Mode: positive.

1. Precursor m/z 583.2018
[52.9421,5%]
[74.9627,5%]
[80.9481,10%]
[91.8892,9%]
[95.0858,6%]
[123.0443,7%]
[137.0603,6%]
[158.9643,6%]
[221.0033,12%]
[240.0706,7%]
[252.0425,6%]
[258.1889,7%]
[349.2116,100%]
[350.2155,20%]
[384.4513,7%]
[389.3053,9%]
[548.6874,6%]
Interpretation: Low-mass fragments fit 137.0603 C8H9O2+, 123.0443 C7H7O2+, 95.0858 C7H11+. tR 328 s.

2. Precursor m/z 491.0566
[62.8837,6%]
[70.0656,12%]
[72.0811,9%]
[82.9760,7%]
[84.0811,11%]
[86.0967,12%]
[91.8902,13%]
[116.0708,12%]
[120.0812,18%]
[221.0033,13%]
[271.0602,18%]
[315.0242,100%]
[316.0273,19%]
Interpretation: Losses from the precursor: C6H8O6 to 315.0242. Low-mass fragments fit 120.0812 C8H10N+, 116.0708 C5H10NO2+, 86.0967 C5H12N+, 84.0811 C5H10N+, 72.0811 C4H10N+, 70.0656 C4H8N+. Tentative formulas, best first: C12H21N4O13P2+, score 0.21. tR 174 s.

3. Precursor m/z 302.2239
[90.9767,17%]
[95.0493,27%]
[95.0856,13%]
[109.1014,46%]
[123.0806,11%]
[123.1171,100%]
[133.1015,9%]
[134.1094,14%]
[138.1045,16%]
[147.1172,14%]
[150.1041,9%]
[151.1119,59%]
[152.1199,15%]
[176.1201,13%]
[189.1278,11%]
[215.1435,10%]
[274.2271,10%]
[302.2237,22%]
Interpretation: Low-mass fragments fit 151.1119 C10H15O+, 147.1172 C11H15+, 133.1015 C10H13+, 123.1171 C9H15+, 123.0806 C8H11O+, 109.1014 C8H13+, 95.0856 C7H11+, 95.0493 C6H7O+. Tentative formulas, best first: C16H33NO2P+, score 0.61; C18H28N3O+, score 0.38. Top candidate: [M+H]+ of C16H32NO2P. tR 356 s.

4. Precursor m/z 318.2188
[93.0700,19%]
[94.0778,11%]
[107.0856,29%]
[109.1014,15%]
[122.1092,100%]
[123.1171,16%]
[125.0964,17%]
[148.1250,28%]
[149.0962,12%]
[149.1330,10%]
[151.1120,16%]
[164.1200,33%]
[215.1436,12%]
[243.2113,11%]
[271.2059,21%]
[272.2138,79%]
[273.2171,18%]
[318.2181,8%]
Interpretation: Losses from the precursor: CH2O2 to 272.2138. Tentative formulas, best first: C16H33NO3P+, score 0.65. Top candidate: [M+H]+ of C16H32NO3P. If C16H33NO3P+: assigned ions: 149.1330 C11H17+, 123.1171 C9H15+, 109.1014 C8H13+, 107.0856 C8H11+, 93.0700 C7H9+. tR 325 s.

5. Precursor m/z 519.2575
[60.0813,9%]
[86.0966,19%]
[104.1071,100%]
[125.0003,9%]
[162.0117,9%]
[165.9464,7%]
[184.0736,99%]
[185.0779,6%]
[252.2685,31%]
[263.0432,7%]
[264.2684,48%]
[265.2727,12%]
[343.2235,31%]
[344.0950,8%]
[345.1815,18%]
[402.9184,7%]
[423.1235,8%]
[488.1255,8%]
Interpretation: Low-mass fragments fit 104.1071 C5H14NO+, 86.0966 C5H12N+, 60.0813 C3H10N+. tR 290 s.

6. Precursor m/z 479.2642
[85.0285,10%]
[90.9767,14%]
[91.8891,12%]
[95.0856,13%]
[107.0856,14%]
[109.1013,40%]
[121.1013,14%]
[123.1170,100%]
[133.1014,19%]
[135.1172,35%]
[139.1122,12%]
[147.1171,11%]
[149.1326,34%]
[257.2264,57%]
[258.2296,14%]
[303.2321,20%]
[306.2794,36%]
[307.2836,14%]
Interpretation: Tentative composition C26H39O8+. tR 307 s.
Peaks: 85.0285 C4H5O2+ | 95.0856 C7H11+ | 107.0856 C8H11+ | 109.1013 C8H13+ | 121.1013 C9H13+ | 123.1170 C9H15+ | 133.1014 C10H13+ | 135.1172 C10H15+ | 139.1122 C9H15O+ | 147.1171 C11H15+ | 149.1326 C11H17+ | 257.2264 C19H29+ | 303.2321 C20H31O2+

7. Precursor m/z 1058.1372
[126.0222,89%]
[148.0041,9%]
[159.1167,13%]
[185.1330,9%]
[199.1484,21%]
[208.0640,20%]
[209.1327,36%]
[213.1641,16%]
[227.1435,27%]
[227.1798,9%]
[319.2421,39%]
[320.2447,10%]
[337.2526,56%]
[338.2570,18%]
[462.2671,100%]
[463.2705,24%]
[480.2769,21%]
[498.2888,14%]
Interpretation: Low-mass fragments fit 159.1167 C12H15+. tR 217 s.

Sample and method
Species: Mus musculus
Mass spectrometer: Q Exactive
Preparation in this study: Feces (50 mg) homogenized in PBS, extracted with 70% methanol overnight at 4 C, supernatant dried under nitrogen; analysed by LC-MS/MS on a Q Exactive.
Material: feces
Genotype: germ-free
Treatment: none (germ-free)
Study: Mono-Colonized GF Reporter Mice
